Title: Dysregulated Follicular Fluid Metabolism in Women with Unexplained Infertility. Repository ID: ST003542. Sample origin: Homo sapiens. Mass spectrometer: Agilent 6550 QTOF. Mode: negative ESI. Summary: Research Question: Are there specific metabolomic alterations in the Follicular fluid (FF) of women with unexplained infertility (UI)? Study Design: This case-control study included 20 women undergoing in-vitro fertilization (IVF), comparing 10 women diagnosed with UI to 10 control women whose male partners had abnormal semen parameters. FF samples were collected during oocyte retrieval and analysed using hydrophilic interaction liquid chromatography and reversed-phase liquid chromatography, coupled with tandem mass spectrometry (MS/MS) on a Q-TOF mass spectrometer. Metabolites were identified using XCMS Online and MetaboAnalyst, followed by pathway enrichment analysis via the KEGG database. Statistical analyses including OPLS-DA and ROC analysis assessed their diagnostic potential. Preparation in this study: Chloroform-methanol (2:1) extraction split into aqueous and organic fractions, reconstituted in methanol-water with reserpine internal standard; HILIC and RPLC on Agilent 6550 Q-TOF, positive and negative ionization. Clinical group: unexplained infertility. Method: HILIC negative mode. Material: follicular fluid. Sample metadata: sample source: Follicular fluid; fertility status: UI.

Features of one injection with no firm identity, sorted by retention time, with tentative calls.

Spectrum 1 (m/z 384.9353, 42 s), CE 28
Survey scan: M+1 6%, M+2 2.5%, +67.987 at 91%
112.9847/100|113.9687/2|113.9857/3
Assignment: Likely salt cluster ion: C6O6F9Na2-. This scan alone may not settle the call.

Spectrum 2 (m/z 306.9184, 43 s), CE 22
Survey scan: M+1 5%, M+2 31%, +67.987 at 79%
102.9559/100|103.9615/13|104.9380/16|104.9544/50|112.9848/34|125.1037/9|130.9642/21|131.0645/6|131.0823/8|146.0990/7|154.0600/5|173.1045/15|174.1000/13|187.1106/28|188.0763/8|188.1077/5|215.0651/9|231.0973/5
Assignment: Likely inorganic or metal-containing ion. This scan alone may not settle the call.

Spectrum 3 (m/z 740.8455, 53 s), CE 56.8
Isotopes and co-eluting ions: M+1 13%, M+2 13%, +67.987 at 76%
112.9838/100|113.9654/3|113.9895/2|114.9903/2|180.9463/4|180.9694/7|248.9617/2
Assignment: Likely salt cluster ion: C11H11O22Na9K-.

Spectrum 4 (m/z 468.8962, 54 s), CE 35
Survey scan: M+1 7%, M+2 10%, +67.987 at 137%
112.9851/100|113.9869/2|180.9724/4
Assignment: Likely salt cluster ion: C7H3O10F6Na3K-.

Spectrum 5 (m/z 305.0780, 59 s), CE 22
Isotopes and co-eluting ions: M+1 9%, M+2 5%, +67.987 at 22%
102.9543/3|106.9792/3|207.0788/3|237.0904/100 "C8H17N2O4S- (loss of CHNaO2)"|238.0928/16|239.0891/8
Assignment: Ion C9H18N2NaO6S-, likely [M-H+HCOONa]- of C8H18N2O4S; structure open. Another ion of the same compound would help confirm this.

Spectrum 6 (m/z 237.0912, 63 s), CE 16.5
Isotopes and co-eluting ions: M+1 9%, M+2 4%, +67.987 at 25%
106.9801/2 "C2H3O3S-"|120.0053/1|177.0198/1|178.0545/1|191.0420/1|193.0425/1|193.0644/6 "C6H13N2O3S- (loss of C2H4O)"|194.0627/1|207.0790/2 "C7H15N2O3S- (loss of CH2O)"|208.0719/1|209.0777/1|219.0778/2 "C8H15N2O3S- (loss of H2O)"|235.0630/1|237.0903/100 "C8H17N2O4S- precursor"
Assignment: Ion formula probably C8H17N2O4S-. This scan alone may not settle the call.
Structure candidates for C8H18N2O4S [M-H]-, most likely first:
  4-(2-Hydroxyethyl)-1-piperazineethanesulfonic acid, O=S(=O)(O)CCN1CCN(CCO)CC1: 32%
  other: 68%

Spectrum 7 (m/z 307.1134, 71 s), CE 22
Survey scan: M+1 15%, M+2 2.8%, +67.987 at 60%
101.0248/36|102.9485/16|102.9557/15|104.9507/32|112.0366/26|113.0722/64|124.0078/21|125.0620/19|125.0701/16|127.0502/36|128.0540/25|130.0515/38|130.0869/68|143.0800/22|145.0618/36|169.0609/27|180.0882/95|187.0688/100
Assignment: Mass differences fit C6H10O5 to 145.0618, C6H12O6 to 127.0502. Formula: undetermined. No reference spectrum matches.

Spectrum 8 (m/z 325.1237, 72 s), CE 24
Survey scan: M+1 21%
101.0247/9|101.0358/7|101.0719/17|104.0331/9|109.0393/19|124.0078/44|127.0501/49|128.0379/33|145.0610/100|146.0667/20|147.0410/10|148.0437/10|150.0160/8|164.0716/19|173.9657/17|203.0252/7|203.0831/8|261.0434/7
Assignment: Mass differences fit C6H12O6 to 145.0610. Formula: undetermined. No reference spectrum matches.

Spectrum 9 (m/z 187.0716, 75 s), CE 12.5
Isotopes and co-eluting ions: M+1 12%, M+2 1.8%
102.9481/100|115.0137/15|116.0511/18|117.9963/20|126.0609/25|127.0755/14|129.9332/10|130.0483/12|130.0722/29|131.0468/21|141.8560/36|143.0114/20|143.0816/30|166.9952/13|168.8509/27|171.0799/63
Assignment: Ion formula probably C7H11N2O4-. This scan alone may not settle the call. Some main peaks are unassigned, so the spectrum may be mixed.

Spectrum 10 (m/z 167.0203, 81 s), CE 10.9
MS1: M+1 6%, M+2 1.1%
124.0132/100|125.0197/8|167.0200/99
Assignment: The ion is C5H3N4O3-. This scan alone may not settle the call. Some main peaks are unassigned, so the spectrum may be mixed.

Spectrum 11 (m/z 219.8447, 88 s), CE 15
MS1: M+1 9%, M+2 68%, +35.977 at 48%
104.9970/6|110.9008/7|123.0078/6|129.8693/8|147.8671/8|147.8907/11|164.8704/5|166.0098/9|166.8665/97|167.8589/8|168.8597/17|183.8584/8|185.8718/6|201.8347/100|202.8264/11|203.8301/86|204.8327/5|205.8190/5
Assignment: Likely inorganic or metal-containing ion.

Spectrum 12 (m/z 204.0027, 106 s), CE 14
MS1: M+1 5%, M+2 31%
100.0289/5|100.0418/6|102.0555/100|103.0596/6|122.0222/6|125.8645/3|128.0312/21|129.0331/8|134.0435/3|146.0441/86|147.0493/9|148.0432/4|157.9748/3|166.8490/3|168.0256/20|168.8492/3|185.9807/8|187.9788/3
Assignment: Mass differences fit HCl to 168.0256. Formula: undetermined. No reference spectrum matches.

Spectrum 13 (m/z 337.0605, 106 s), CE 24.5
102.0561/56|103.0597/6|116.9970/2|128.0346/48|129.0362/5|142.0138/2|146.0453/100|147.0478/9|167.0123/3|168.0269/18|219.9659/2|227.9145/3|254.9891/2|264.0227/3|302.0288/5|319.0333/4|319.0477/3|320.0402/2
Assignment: Formula: undetermined. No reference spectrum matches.

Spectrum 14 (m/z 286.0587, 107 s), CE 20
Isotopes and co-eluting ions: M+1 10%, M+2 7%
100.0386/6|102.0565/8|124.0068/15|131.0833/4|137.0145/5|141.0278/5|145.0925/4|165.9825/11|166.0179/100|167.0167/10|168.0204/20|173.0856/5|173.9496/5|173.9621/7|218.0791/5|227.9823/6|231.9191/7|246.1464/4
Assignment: Mass differences fit C6H10O5 to 124.0068. Formula: undetermined. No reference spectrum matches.

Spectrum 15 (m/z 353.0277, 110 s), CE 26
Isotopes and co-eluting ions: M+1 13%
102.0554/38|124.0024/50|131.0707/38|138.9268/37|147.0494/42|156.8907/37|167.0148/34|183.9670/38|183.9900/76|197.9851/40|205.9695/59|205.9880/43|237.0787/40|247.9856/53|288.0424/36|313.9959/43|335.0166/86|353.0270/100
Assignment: Mass differences fit H2O to 335.0166. Formula: undetermined. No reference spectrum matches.

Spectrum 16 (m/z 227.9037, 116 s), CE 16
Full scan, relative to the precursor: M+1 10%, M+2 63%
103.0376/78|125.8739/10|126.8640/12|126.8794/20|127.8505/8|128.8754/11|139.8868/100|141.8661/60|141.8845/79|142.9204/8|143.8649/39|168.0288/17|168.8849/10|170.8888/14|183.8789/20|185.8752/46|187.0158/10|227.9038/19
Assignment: Likely inorganic or metal-containing ion.

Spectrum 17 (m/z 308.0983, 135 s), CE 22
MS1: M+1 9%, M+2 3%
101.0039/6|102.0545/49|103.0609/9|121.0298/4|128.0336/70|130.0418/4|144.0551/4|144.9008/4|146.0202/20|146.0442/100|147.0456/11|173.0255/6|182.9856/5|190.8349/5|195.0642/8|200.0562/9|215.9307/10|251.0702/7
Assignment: Formula: undetermined. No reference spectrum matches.

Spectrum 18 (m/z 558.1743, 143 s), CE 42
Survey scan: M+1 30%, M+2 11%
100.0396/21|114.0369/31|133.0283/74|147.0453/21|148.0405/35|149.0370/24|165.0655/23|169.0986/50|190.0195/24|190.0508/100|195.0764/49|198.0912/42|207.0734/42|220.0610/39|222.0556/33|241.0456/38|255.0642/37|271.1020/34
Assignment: Formula: undetermined. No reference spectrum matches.

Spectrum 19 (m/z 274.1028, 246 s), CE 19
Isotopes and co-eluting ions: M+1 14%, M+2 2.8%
100.0614/5|101.0697/9|109.0408/12 "C5H5N2O-"|127.0513/50|128.0345/81 "C5H6NO3-"|129.0398/12|145.0606/100 "C5H9N2O3-"|146.0670/9|153.0619/5|181.8378/5|185.8843/10|186.8613/4|194.0918/18 "C9H12N3O2- (loss of CH4O4)"|212.0862/13|212.1016/13 "C9H14N3O3- (loss of CH2O3)"|238.0874/9|242.8895/4|274.1039/9 "C10H16N3O6- precursor"
Assignment: The ion is C10H16N3O6-. Class: Carboxylic acids and derivatives. This scan alone may not settle the call.

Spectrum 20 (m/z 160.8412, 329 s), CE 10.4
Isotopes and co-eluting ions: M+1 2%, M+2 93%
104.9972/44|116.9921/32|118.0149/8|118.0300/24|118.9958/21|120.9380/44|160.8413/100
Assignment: Likely inorganic or metal-containing ion. This scan alone may not settle the call.

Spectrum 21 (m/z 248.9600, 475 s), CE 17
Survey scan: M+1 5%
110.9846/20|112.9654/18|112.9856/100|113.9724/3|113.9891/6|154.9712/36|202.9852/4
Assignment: Likely inorganic or metal-containing ion.

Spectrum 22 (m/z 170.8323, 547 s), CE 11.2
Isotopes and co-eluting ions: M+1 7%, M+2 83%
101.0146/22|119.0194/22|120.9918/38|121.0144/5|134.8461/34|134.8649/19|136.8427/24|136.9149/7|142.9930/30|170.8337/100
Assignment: Likely inorganic or metal-containing ion. This scan alone may not settle the call.

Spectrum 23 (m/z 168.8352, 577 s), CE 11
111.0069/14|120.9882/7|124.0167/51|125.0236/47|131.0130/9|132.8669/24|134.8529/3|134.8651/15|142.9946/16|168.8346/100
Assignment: Formula: undetermined. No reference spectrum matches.

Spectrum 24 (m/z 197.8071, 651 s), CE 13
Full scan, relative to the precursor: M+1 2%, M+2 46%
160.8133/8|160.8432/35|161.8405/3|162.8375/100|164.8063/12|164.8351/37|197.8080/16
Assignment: Likely inorganic or metal-containing ion.

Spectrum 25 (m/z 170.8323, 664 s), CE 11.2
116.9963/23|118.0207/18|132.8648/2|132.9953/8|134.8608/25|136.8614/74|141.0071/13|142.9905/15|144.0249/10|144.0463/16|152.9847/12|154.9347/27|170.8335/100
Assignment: Likely inorganic or metal-containing ion. This scan alone may not settle the call.
